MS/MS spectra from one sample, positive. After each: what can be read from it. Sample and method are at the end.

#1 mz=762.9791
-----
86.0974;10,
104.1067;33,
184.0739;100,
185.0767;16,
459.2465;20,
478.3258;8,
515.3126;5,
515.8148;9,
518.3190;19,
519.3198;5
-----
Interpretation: Fragments with one fitting formula: 104.1067 C5H14NO+, 86.0974 C5H12N+. Often a marker: 104.1067 (choline); isomers are possible. Retention time: 3.7 min.

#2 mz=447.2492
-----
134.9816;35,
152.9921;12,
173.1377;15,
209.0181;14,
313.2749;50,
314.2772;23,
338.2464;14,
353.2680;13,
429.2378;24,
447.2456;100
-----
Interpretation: Tentative composition C20H41NaO7P+. Another ion of the same compound would help confirm this. Confidence 0.67. Retention time: 4.4 min.
Annotated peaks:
  447.2456 C20H41NaO7P+ (precursor)
  429.2378 C20H39NaO6P+
  353.2680 C19H38NaO4+
  338.2464 C20H34O4+•
  313.2749 C19H37O3+
  209.0181 C4H11NaO6P+
  152.9921 CH7NaO5P+
  134.9816 CH5NaO4P+

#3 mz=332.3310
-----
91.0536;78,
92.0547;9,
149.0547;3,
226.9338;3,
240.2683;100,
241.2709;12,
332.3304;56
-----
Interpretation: Tentatively dodecyl-[(4-ethylphenyl)methyl]-dimethylazanium, CCCCCCCCCCCC[N+](C)(C)Cc1ccc(CC)cc1 or a related isomer (C23H42N, [M]+). A better scan would help confirm this. Confidence 0.54. Retention time: 4.1 min.
Annotated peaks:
  332.3304 C23H42N+ (precursor)
  240.2683 C16H34N+
  91.0536 C7H7+
Ranked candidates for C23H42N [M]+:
  dodecyl-[(4-ethylphenyl)methyl]-dimethylazanium, CCCCCCCCCCCC[N+](C)(C)Cc1ccc(CC)cc1 (54%)
  other (46%)

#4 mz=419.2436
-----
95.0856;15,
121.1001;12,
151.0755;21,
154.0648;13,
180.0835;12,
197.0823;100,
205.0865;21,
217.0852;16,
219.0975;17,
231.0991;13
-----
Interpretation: Tentative composition C24H35O6+. Retention time: 4.1 min.

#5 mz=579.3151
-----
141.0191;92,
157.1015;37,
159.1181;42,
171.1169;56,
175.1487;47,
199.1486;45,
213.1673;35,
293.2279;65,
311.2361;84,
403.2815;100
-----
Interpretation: Tentative composition C31H47O10+. Confidence 0.88. Retention time: 3.8 min.
Annotated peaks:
  403.2815 C25H39O4+
  311.2361 C22H31O+
  293.2279 C22H29+
  199.1486 C15H19+
  175.1487 C13H19+
  171.1169 C13H15+
  157.1015 C12H13+
  141.0191 C6H5O4+

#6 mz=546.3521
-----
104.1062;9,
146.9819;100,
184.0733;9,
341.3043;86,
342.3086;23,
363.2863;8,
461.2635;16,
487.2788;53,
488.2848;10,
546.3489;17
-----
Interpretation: Probably LPC 18:0, C26H54NO7P, as [M+Na]+. Confidence 0.76. Retention time: 4.2 min.
Annotated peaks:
  546.3489 C26H54NNaO7P+ (precursor)
  487.2788 C23H45NaO7P+
  461.2635 C21H43NaO7P+
  363.2863 C21H40NaO3+
  341.3043 C21H41O3+
  146.9819 C2H5NaO4P+
  104.1062 C5H14NO+

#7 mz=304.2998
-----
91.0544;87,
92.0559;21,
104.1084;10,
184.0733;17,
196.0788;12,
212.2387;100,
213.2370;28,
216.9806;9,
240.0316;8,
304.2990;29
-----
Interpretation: Ion formula C21H38N+; adduct and structure open. Class: Benzene and substituted derivatives. A better scan would help confirm this. Confidence 0.98. Retention time: 3.5 min.
Annotated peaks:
  304.2990 C21H38N+ (precursor)
  212.2387 C14H30N+
  91.0544 C7H7+

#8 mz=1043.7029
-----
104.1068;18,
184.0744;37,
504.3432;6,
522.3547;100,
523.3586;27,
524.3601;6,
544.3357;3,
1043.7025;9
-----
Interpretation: Ion formula C52H105N2O14P2+; adduct and structure open. Much of the strong signal is not assigned to this ion. Retention time: 3.8 min.

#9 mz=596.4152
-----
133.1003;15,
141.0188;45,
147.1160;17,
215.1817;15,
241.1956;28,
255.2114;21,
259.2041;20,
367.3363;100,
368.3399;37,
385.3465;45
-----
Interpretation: C33H58NO8+; most likely C33H54O8 as [M+NH4]+. No structure assigned. Class: Steroids and steroid derivatives. Confidence 0.82. Retention time: 3.9 min.
Annotated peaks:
  385.3465 C27H45O+
  367.3363 C27H43+
  259.2041 C18H27O+
  255.2114 C19H27+
  241.1956 C18H25+
  147.1160 C11H15+
  141.0188 C6H5O4+
  133.1003 C10H13+

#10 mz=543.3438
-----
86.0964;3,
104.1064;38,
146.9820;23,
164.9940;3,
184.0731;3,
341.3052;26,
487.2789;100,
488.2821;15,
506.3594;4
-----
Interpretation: A weak lead: LPS 18:0, C24H48NO9P, [M+NH4]+. Another ion of the same compound would help confirm this. Confidence 0.63. Retention time: 4.3 min.
Annotated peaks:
  487.2789 C20H44N2O9P+
  341.3052 C21H41O3+
  104.1064 C5H14NO+

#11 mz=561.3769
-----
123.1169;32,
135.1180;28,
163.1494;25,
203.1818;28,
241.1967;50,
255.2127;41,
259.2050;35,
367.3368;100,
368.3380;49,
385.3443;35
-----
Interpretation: Tentative composition C33H53O7+. Class: Steroids and steroid derivatives. Confidence 0.86. Retention time: 3.9 min.
Annotated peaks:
  385.3443 C27H45O+
  367.3368 C27H43+
  259.2050 C18H27O+
  241.1967 C18H25+
  123.1169 C9H15+
Ranked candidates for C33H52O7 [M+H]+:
  Vitamin D3 glucosiduronate, C=C1CCC(OC2OC(C(=O)O)C(O)C(O)C2O)CC1=CC=C1CCCC2(C)C1CCC2C(C)CCCC(C)C (40%)
  other (60%)

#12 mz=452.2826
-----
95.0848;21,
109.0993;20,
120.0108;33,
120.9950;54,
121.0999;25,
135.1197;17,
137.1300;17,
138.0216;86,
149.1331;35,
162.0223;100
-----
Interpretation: Tentatively CC(=O)NC(CS(=O)CC=C(C)CCC=C(C)CCC=C(C)CCC=C(C)C)C(=O)O (C25H41NO4S, [M+H]+). Confidence 0.54. Retention time: 4.1 min.
Annotated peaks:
  162.0223 C5H8NO3S+
  149.1331 C11H17+
  138.0216 C3H8NO3S+
  120.9950 C3H5O3S+
  120.0108 C3H6NO2S+
  95.0848 C7H11+
Ranked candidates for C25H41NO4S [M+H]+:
  CC(=O)NC(CS(=O)CC=C(C)CCC=C(C)CCC=C(C)CCC=C(C)C)C(=O)O (54%)
  other (46%)

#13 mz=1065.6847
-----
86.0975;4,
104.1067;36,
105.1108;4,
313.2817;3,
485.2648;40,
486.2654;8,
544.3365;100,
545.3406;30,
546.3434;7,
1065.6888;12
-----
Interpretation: Ion formula C52H104N2NaO14P2+; adduct and structure open. Much of the strong signal is not assigned to this ion. Retention time: 3.8 min.

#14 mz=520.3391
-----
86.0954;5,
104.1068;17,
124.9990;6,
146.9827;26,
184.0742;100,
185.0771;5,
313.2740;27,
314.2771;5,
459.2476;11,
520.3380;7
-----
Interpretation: A weak lead: LPC 18:2, C26H50NO7P, [M+H]+. Confidence 0.54. Retention time: 3.5 min.
Annotated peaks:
  520.3380 C26H51NO7P+ (precursor)
  313.2740 C19H37O3+
  184.0742 C5H15NO4P+
  124.9990 C2H6O4P+
  104.1068 C5H14NO+
  86.0954 C5H12N+

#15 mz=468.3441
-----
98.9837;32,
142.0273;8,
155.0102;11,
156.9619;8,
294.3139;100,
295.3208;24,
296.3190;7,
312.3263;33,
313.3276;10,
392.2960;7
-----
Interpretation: A weak lead: LPE O-18:0, C23H50NO6P, [M+H]+. Confidence 0.59. Retention time: 4.4 min.
Annotated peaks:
  312.3263 C20H42NO+
  294.3139 C20H40N+
  155.0102 C3H8O5P+
  142.0273 C2H9NO4P+
  98.9837 H4O4P+

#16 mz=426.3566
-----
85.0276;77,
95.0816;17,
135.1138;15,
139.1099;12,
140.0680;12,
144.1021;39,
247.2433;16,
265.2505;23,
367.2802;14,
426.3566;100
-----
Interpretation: Ion formula C25H48NO4+; adduct and structure open. Retention time: 4.1 min.

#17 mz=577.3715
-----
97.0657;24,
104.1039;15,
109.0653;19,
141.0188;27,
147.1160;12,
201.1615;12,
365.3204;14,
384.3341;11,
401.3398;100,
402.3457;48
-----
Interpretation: Tentative composition C33H53O8+. A better scan would help confirm this. Confidence 0.80. Retention time: 3.8 min.
Annotated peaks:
  401.3398 C27H45O2+
  365.3204 C27H41+
  147.1160 C11H15+
  141.0188 C6H5O4+
  109.0653 C7H9O+
  97.0657 C6H9O+

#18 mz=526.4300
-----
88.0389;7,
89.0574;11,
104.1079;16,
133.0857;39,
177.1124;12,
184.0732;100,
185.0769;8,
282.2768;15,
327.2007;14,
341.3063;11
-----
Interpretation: Fragments with one fitting formula: 104.1079 C5H14NO+, 88.0389 C3H6NO2+. Often a marker: 104.1079 (choline); isomers are possible. Retention time: 4.9 min.

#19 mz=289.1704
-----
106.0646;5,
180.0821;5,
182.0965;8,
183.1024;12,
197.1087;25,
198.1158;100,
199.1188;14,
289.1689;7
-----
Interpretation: Tentatively DTPD, Cc1ccccc1Nc1ccc(Nc2ccccc2C)cc1 (C20H20N2, [M+H]+). Class: Benzene and substituted derivatives. Confidence 0.68. Retention time: 4.5 min.
Annotated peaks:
  289.1689 C20H21N2+ (precursor)
  198.1158 C13H14N2+•
  197.1087 C13H13N2+
  182.0965 C13H12N+
  180.0821 C13H10N+
  106.0646 C7H8N+
Ranked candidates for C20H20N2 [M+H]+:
  DTPD, Cc1ccccc1Nc1ccc(Nc2ccccc2C)cc1 (68%)
  1-N,4-N-bis(4-methylphenyl)benzene-1,4-diamine, Cc1ccc(Nc2ccc(Nc3ccc(C)cc3)cc2)cc1 (8%)
  1-N,4-N-bis(3-methylphenyl)benzene-1,4-diamine, Cc1cccc(Nc2ccc(Nc3cccc(C)c3)cc2)c1 (3%)
  other (21%)

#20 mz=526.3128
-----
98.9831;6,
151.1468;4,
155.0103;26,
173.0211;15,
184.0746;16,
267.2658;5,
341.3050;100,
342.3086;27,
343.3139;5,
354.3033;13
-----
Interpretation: A weak lead: LPS 18:0, C24H48NO9P, [M+H]+. Confidence 0.55. Retention time: 4.1 min.
Annotated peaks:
  341.3050 C21H41O3+
  173.0211 C3H10O6P+
  155.0103 C3H8O5P+
  98.9831 H4O4P+

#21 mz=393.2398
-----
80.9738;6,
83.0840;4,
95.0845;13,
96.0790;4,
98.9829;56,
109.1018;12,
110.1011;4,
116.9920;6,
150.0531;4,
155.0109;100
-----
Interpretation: Tentative composition C19H38O6P+. A better scan would help confirm this. Confidence 0.84. Retention time: 4.7 min.
Annotated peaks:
  155.0109 C3H8O5P+
  109.1018 C8H13+
  95.0845 C7H11+
  80.9738 H2O3P+

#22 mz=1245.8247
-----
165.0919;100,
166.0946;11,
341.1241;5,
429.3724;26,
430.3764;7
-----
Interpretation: Tentative composition C70H117O18+. Confidence 0.77. Retention time: 4.6 min.
Annotated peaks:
  429.3724 C29H49O2+
  341.1241 C16H21O8+
  165.0919 C10H13O2+

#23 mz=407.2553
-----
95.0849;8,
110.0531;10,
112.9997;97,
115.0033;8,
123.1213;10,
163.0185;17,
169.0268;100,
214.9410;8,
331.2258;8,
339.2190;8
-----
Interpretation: C20H40O6P+; most likely C20H39O6P as [M+H]+. No structure assigned. A better scan would help confirm this. Confidence 0.76. Retention time: 4.4 min.
Annotated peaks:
  169.0268 C4H10O5P+
  112.9997 CH6O4P+
  95.0849 C7H11+
Ranked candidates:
  CCCCCCCCCCCCCCCC(=O)OCC1COP(=O)(OC)O1 as [M+H]+ (in silico) (11%)
  CCCCCCCCCCCCCCCC(=O)OCC(O)COP(=O)(O)OC as [M+H-H2O]+ (6%)
  other (83%)

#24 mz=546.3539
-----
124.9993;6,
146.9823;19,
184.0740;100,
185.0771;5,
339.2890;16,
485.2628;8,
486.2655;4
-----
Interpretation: A weak lead: LPC 20:3, C28H52NO7P, [M+H]+. Confidence 0.70. Retention time: 3.7 min.
Annotated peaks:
  339.2890 C21H39O3+
  184.0740 C5H15NO4P+
  124.9993 C2H6O4P+

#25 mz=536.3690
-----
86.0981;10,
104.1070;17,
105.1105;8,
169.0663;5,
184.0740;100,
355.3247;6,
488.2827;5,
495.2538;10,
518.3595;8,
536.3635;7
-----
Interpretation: Probably LPC 19:1, C27H54NO7P, as [M+H]+. Confidence 0.76. Retention time: 4.2 min.
Annotated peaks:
  518.3595 C27H53NO6P+
  184.0740 C5H15NO4P+
  104.1070 C5H14NO+

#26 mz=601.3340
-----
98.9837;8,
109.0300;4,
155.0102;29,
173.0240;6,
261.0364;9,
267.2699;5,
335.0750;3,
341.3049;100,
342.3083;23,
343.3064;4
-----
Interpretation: Probably LPI 18:0, C27H53O12P, as [M+H]+. Confidence 0.76. Retention time: 4.1 min.
Annotated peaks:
  341.3049 C21H41O3+
  267.2699 C18H35O+
  261.0364 C6H14O9P+
  155.0102 C3H8O5P+
  98.9837 H4O4P+

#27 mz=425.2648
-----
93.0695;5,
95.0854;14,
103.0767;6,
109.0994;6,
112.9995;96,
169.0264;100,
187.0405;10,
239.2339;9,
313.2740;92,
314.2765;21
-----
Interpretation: Tentatively CCCCCCCCCCCCCCCC(=O)OCC(O)COP(=O)(O)OC or a related isomer (C20H41O7P, [M+H]+). Class: Glycerophospholipids. Confidence 0.60. Retention time: 4.4 min.
Annotated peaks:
  313.2740 C19H37O3+
  169.0264 C4H10O5P+
  112.9995 CH6O4P+
  95.0854 C7H11+
  93.0695 C7H9+
Ranked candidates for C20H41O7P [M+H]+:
  CCCCCCCCCCCCCCCC(=O)OCC(O)COP(=O)(O)OC (60%)
  CCCCCCCCCCCCCCCC(=O)OC(CO)COP(=O)(O)OC (in silico) (5%)
  other (35%)

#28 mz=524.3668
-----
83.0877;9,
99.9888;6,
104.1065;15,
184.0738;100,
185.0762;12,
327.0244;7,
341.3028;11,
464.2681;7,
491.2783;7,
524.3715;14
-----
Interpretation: Ion formula C26H55NO7P+; adduct and structure open. Class: Glycerophospholipids. A better scan would help confirm this. Confidence 0.96. Retention time: 4.9 min.
Annotated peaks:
  524.3715 C26H55NO7P+ (precursor)
  341.3028 C21H41O3+
  184.0738 C5H15NO4P+
  104.1065 C5H14NO+

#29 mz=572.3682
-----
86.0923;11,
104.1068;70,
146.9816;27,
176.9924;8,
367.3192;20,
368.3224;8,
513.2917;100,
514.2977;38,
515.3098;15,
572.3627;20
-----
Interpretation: C28H56NNaO7P+; most likely C28H56NO7P as [M+Na]+. No structure assigned. Class: Glycerophospholipids. Confidence 0.96. Retention time: 4.5 min.
Annotated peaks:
  572.3627 C28H56NNaO7P+ (precursor)
  515.3098 C25H49NaO7P+
  513.2917 C25H47NaO7P+
  176.9924 C3H7NaO5P+
  146.9816 C2H5NaO4P+
  104.1068 C5H14NO+

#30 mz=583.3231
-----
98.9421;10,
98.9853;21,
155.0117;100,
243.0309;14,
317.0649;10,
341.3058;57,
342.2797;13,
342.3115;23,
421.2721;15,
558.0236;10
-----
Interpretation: A weak lead: LPI 18:0, C27H53O12P, [M+H-H2O]+. Confidence 0.56. Retention time: 4.1 min.
Annotated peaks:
  421.2721 C21H42O6P+
  341.3058 C21H41O3+
  98.9853 H4O4P+

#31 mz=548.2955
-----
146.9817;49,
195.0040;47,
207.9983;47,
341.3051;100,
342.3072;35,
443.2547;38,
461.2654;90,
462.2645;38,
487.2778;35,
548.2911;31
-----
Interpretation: A weak lead: LPS 18:0, C24H48NO9P, [M+Na]+. Confidence 0.62. Retention time: 4.2 min.
Annotated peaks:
  548.2911 C24H48NNaO9P+ (precursor)
  487.2778 C23H45NaO7P+
  341.3051 C21H41O3+
  207.9983 C3H8NNaO6P+
  146.9817 C2H5NaO4P+

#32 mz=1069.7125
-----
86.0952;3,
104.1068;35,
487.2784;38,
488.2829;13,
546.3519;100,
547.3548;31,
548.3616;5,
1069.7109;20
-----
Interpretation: Ion formula C52H108N2NaO14P2+; adduct and structure open. Much of the strong signal is not assigned to this ion. Retention time: 4.3 min.

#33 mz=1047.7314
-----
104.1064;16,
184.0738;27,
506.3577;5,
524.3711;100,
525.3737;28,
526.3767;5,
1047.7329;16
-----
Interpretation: Ion formula C52H109N2O14P2+; adduct and structure open. Much of the strong signal is not assigned to this ion. Retention time: 4.3 min.

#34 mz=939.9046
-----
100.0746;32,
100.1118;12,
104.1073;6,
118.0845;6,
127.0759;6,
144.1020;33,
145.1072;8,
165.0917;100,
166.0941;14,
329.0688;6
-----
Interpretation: Fragments with one fitting formula: 127.0759 C7H11O2+, 104.1073 C5H14NO+, 100.1118 C6H14N+. Retention time: 4.4 min.

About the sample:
Sample origin: Mus musculus
Instrument: impact
Study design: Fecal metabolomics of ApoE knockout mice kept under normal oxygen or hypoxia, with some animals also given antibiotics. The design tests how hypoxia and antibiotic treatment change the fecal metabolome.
Material: feces
Genotype: ApoE knockout
Title: ApoE-Knockout Mice Hypoxia Antibiotics
Accession: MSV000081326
